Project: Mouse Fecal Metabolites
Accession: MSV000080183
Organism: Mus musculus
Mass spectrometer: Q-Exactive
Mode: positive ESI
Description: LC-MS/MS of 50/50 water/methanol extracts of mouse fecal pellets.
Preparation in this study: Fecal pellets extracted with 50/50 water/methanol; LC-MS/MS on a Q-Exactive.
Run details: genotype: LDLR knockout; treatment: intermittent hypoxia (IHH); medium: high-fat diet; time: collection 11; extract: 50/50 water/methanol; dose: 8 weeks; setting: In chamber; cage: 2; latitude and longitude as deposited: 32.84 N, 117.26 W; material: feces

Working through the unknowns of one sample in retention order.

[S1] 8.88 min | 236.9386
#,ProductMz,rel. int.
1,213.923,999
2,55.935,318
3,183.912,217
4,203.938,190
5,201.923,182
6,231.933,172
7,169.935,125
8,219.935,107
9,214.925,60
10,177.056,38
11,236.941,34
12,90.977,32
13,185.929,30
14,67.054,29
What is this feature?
Reads as inorganic or metal-containing ion.

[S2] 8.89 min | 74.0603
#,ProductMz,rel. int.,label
1,74.060,999,C3H8NO+ (precursor)
2,56.050,646,C3H6N+ (H2O lost)
3,57.034,264,C3H5O+ (NH3 lost)
4,56.965,128,
5,58.029,74,C2H4NO+ (CH4 lost)
6,59.521,73,
7,71.030,51,
8,55.055,18,
9,60.521,16,
10,68.527,15,
Identity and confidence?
Likely formula C3H7NO ([M+H]+, ion C3H8NO+).
Structure candidates for C3H7NO [M+H]+, most likely first: Aminoacetone, CC(=O)CN: 26% | Propanamide, CCC(N)=O: 4% | 3-Aminopropanal, NCCC=O: 3% | something else: 67%

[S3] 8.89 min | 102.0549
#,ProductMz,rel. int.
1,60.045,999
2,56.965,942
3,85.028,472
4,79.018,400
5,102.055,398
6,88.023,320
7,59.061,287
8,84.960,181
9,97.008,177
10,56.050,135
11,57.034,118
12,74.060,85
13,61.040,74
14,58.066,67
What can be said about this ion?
Composition C4H8NO2+; not identified further.

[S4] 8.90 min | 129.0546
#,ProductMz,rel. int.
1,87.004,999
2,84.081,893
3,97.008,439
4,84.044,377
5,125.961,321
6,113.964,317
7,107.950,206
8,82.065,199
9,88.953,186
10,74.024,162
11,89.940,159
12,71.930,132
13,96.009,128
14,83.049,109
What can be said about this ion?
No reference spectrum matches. No confident formula. Mass differences fit CH2O2 to 83.049. Fragments with one fitting formula: 84.044 C4H6NO+, 74.024 C2H4NO2+. Often a marker: 84.044 (glutamate or glutamine fragment); isomers are possible.

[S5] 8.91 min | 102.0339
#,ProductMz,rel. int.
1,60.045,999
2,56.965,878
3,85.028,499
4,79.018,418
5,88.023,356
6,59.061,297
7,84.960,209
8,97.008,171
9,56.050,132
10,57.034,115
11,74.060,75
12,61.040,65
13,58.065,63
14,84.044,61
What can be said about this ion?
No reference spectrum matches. No confident formula.

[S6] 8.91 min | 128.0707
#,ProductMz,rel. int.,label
1,128.071,999,C6H10NO2+ (precursor)
2,82.065,715,C5H8N+ (CH2O2 lost)
3,97.008,359,
4,84.081,358,C5H10N+ (CO2 lost)
5,84.044,308,C4H6NO+ (C2H4O lost)
6,110.060,292,C6H8NO+ (H2O lost)
7,83.049,204,C5H7O+ (CH3NO lost)
8,100.076,204,C5H10NO+ (CO lost)
9,88.953,188,
10,55.055,181,C4H7+ (C2H3NO2 lost)
11,86.006,112,
12,86.061,106,C4H8NO+ (C2H2O lost)
13,57.034,105,C3H5O+ (C3H5NO lost)
14,120.024,99,
Which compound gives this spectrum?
Likely formula C6H9NO2 ([M+H]+, ion C6H10NO2+).
Structure candidates for C6H11NO3 [M+H-H2O]+, most likely first: Allysine, NC(CCCC=O)C(=O)O: 10% | 5-oxo-norleucine, CC(=O)CCC(N)C(=O)O: 5% | something else: 85%

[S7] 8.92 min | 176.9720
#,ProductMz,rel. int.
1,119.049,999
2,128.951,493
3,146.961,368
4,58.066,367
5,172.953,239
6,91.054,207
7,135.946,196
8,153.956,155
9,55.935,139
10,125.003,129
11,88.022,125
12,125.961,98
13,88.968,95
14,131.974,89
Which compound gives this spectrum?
Reads as inorganic or metal-containing ion.

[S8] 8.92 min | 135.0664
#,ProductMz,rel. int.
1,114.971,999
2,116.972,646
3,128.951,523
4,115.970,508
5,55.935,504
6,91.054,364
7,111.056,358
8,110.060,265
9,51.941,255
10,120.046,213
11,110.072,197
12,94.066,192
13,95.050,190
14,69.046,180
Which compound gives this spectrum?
Composition C6H7N4+; not identified further. A better scan would help confirm this. Much of the strong signal is not assigned to this ion.
